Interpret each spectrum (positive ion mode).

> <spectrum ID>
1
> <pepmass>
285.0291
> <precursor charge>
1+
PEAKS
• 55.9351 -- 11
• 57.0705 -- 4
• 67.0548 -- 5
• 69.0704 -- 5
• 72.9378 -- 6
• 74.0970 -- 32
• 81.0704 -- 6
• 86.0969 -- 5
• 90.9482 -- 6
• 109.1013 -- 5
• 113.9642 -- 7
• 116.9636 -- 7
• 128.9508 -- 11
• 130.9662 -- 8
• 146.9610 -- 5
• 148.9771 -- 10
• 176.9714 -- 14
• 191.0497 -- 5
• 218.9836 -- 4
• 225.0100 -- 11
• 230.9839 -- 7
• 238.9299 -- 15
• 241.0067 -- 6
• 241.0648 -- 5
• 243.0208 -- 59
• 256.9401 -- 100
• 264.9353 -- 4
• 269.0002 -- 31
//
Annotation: Reads as inorganic or metal-containing ion. Retention 54 s.

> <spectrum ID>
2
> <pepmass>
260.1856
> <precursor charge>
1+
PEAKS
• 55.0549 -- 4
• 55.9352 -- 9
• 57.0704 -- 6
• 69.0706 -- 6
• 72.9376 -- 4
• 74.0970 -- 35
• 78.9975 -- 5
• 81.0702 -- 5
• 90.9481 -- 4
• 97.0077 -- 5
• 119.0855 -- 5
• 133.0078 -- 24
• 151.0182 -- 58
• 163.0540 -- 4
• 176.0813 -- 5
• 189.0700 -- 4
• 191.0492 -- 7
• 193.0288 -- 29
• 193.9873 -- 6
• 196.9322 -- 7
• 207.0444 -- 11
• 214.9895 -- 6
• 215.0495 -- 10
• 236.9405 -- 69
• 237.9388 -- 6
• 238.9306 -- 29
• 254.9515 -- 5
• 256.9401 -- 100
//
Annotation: Tentative composition C13H26NO4+. Some main peaks are unassigned, so the spectrum may be mixed. Retention 55 s.

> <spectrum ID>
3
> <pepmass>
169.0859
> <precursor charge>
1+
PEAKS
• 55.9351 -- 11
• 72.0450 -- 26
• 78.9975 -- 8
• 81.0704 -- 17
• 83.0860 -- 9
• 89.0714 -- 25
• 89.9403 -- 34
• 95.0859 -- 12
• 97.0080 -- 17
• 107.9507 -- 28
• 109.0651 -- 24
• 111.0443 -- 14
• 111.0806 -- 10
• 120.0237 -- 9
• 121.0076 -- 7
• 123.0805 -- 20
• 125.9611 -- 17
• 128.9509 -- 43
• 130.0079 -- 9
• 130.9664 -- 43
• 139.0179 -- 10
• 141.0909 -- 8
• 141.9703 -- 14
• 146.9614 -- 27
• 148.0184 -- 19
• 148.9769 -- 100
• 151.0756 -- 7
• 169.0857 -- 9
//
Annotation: Ion C9H13O3+, likely [M+H]+ of C9H12O3; structure open. Some main peaks are unassigned, so the spectrum may be mixed. Retention 56 s.

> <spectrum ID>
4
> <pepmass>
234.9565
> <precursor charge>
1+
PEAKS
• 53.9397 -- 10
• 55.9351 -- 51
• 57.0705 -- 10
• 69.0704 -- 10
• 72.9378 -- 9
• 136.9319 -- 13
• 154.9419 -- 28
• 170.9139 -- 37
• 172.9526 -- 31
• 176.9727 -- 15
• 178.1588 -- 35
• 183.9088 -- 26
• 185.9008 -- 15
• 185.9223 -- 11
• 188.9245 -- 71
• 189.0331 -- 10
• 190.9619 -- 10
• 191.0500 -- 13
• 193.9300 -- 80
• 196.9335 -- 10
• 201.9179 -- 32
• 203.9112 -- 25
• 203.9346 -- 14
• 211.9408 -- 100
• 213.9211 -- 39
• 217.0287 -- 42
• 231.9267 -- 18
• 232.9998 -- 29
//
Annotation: Reads as inorganic or metal-containing ion. Retention 56 s.

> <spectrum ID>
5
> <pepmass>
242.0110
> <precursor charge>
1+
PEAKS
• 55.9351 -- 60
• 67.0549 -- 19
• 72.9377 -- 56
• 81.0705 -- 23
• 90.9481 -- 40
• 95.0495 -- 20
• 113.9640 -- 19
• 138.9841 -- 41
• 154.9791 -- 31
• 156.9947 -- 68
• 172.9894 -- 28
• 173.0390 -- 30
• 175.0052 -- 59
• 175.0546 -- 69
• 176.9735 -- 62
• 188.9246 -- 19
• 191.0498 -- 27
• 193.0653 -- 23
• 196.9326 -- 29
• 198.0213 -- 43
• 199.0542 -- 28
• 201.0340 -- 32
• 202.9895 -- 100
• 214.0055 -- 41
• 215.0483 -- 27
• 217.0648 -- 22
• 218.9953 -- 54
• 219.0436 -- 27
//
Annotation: Probably not a sample metabolite as such: iron adduct ion, FeC8H12NO4+. A better scan would help confirm this. Retention 56 s.

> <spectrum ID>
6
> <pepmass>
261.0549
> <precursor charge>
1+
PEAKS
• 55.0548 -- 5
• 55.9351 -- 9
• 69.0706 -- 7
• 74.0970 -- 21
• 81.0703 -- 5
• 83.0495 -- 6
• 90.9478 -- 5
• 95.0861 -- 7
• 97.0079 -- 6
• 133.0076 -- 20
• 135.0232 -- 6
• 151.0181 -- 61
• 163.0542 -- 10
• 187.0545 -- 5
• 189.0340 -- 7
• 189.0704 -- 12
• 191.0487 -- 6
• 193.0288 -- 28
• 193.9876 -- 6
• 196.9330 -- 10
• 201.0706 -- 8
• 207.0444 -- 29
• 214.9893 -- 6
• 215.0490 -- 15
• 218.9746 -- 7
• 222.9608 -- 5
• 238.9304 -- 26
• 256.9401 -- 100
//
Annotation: Mass differences fit CH2O2 to 215.0490. Small ions: 95.0861 C7H11+, 83.0495 C5H7O+, 81.0703 C6H9+. No formula scored well. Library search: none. Retention 57 s.

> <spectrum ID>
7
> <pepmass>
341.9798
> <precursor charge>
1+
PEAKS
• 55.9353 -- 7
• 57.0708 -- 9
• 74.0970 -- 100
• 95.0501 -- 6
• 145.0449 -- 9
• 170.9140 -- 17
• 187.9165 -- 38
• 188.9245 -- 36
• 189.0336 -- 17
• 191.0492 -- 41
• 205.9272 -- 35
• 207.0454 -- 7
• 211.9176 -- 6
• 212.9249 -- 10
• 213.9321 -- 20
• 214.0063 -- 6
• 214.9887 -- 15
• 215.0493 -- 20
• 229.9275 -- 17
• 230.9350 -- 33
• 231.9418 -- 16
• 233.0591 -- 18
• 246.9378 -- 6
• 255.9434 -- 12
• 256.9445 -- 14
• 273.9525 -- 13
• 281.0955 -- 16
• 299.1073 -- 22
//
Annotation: Reads as inorganic or metal-containing ion. Retention 57 s.

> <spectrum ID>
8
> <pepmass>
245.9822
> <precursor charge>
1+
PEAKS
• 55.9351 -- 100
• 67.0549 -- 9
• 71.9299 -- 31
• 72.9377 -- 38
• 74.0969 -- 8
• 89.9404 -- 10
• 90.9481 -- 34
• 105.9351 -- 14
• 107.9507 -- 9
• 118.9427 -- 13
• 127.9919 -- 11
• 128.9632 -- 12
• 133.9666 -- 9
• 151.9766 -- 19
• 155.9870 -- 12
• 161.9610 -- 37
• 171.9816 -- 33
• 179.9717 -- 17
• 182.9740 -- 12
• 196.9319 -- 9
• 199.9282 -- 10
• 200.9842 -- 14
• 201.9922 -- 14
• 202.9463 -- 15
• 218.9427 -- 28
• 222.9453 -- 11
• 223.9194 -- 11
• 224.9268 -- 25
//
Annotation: Reads as inorganic or metal-containing ion. Retention 57 s.

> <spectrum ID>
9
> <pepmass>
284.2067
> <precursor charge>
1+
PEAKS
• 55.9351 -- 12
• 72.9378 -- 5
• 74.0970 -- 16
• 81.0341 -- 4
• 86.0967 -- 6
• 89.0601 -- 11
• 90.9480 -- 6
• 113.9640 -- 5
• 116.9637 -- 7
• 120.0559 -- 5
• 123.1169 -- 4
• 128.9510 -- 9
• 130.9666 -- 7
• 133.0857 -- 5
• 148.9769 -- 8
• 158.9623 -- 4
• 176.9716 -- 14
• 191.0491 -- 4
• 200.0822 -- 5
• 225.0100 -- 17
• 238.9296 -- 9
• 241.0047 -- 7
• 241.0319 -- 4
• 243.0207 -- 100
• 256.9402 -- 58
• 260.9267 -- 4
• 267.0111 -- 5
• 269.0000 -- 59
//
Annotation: Ion formula C12H30NO6+; adduct and structure open. A better scan would help confirm this. Some main peaks are unassigned, so the spectrum may be mixed. Retention 58 s.

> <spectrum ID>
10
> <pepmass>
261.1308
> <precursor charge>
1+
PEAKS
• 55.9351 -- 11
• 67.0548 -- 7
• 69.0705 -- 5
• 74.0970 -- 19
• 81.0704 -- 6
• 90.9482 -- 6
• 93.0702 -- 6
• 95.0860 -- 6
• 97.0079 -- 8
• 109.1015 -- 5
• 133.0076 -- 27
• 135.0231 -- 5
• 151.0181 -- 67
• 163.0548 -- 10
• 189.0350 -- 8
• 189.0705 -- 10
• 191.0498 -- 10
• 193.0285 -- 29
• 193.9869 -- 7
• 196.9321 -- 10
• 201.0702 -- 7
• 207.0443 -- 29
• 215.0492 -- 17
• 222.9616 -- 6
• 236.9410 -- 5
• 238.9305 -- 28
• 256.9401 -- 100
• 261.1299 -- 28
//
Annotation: Tentative composition C10H22NaO6+. Another ion of the same compound would help confirm this. Some main peaks are unassigned, so the spectrum may be mixed. Retention 58 s.

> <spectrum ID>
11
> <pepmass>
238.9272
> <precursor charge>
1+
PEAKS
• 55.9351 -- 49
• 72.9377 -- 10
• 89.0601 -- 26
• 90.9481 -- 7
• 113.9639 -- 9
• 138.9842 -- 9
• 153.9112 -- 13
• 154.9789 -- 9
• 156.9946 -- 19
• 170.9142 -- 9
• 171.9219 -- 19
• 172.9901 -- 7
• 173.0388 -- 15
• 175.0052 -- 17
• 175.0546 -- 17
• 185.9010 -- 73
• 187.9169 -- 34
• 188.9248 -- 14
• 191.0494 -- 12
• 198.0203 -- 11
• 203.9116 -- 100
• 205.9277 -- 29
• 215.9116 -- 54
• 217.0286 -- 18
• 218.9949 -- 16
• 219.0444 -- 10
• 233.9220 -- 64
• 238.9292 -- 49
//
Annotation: Reads as inorganic or metal-containing ion. Retention 59 s.

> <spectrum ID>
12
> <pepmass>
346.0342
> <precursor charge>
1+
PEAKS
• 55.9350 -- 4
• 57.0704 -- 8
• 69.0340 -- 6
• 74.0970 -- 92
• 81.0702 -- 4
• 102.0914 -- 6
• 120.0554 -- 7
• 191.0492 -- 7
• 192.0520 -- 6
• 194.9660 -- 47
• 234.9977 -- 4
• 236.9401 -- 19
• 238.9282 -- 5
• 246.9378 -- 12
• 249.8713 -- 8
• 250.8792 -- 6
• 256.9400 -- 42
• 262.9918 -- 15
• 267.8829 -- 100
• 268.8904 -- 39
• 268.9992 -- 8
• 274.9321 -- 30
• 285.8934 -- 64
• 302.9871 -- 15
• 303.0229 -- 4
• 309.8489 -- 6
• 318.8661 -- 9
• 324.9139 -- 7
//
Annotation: Small ions: 120.0554 C6H6N3+, 102.0914 C5H12NO+, 74.0970 C4H12N+, 69.0340 C4H5O+, 57.0704 C4H9+. No formula scored well. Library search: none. Retention 60 s.

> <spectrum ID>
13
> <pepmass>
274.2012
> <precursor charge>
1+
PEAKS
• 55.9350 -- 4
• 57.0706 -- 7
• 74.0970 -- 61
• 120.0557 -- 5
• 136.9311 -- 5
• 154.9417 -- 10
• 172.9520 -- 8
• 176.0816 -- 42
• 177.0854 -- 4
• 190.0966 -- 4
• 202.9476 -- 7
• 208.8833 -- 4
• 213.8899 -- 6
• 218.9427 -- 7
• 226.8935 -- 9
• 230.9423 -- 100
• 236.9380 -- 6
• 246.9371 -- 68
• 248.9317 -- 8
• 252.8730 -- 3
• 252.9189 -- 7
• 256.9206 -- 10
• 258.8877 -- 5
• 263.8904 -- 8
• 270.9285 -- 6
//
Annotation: Ion formula C14H28NO4+; adduct and structure open. A better scan would help confirm this. Some main peaks are unassigned, so the spectrum may be mixed. Retention 60 s.

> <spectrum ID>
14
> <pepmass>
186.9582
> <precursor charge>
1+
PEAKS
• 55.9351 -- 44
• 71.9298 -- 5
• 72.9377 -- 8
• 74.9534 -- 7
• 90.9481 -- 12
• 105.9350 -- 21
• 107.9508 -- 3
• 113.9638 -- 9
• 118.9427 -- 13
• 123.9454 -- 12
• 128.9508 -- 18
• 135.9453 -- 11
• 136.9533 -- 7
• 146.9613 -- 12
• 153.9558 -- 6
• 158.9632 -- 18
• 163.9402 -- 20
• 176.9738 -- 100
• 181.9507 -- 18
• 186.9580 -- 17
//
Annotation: Reads as inorganic or metal-containing ion. Retention 61 s.

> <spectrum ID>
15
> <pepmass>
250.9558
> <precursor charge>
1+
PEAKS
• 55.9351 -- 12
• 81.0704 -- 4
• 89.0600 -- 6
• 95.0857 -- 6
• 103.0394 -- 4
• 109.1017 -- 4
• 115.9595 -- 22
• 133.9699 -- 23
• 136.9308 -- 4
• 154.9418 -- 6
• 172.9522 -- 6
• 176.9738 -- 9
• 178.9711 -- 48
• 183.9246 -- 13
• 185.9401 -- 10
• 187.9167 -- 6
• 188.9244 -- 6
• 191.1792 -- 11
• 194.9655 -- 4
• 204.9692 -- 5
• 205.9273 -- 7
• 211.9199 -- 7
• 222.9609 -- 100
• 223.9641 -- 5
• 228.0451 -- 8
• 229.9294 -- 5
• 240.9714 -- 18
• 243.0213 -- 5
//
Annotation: Reads as inorganic or metal-containing ion. Retention 61 s.

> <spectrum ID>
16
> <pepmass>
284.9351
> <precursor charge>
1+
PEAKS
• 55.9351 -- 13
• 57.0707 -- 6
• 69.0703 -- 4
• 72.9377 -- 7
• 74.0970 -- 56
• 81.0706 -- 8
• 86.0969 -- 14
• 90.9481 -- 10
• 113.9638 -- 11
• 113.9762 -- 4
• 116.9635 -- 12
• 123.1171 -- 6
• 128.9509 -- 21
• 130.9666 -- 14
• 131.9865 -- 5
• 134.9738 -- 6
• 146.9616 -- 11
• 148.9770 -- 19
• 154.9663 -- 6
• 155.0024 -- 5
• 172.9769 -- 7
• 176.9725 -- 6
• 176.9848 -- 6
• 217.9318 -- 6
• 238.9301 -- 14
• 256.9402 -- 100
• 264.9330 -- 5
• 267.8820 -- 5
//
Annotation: Reads as inorganic or metal-containing ion. Retention 64 s.

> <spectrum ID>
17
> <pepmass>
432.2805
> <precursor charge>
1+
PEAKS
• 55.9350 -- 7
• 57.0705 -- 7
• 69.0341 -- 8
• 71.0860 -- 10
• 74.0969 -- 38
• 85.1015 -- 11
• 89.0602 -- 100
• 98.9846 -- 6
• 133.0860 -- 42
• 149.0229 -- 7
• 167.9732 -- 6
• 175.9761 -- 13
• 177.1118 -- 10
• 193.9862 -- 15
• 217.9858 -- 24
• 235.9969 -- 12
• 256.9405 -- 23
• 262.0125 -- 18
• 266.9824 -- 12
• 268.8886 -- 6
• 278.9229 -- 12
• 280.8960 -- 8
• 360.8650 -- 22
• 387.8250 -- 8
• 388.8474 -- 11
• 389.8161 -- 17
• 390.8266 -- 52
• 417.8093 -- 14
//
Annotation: Small ions: 89.0602 C4H9O2+, 85.1015 C6H13+, 74.0969 C4H12N+, 71.0860 C5H11+, 69.0341 C4H5O+. No formula scored well. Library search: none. Retention 64 s.

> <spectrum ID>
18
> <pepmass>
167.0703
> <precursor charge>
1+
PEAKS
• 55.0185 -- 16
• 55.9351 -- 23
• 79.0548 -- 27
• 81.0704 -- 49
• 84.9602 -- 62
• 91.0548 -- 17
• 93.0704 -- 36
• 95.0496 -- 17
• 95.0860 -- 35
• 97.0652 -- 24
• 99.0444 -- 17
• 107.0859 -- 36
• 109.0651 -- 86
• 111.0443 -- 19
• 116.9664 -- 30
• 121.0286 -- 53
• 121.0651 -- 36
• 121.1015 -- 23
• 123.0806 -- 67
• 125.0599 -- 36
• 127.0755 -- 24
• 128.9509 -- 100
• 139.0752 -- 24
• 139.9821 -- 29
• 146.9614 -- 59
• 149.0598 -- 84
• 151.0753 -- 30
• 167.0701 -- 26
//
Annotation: Ion C9H11O3+, likely [M+H]+ of C9H10O3; structure open. Retention 67 s.
Peaks:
- 167.0701 precursor
- 149.0598 C9H9O2+
- 139.0752 C8H11O2+
- 125.0599 C7H9O2+
- 123.0806 C8H11O+
- 121.0651 C8H9O+
- 121.0286 C7H5O2+
- 111.0443 C6H7O2+
- 109.0651 C7H9O+
- 99.0444 C5H7O2+
- 97.0652 C6H9O+
- 95.0860 C7H11+
- 95.0496 C6H7O+
- 93.0704 C7H9+
- 91.0548 C7H7+
- 81.0704 C6H9+
- 79.0548 C6H7+
- 55.0185 C3H3O+

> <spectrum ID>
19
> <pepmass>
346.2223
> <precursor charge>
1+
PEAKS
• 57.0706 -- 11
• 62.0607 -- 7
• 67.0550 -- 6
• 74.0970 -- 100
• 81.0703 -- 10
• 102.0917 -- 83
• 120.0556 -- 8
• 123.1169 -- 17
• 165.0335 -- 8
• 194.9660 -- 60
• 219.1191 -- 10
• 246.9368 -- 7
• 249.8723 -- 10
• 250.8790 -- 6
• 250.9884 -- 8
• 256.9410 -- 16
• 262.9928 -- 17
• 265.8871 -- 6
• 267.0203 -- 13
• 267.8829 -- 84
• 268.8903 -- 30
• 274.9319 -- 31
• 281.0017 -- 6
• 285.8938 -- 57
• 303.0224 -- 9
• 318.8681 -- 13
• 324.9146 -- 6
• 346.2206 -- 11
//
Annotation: Tentative composition C17H32NO6+. A better scan would help confirm this. Some main peaks are unassigned, so the spectrum may be mixed. Retention 68 s.

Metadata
Source given for the study: environmental samples
Instrument: Q Exactive HF
Preparation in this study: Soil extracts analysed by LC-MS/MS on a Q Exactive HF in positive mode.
Setting: forest
Material: forest soil
Method: positive mode LC-MS/MS, Q Exactive HF
Dataset: Tuebingen Forest Soil Meta-Metabolome
Tags: Soil, Meta-Metabolome
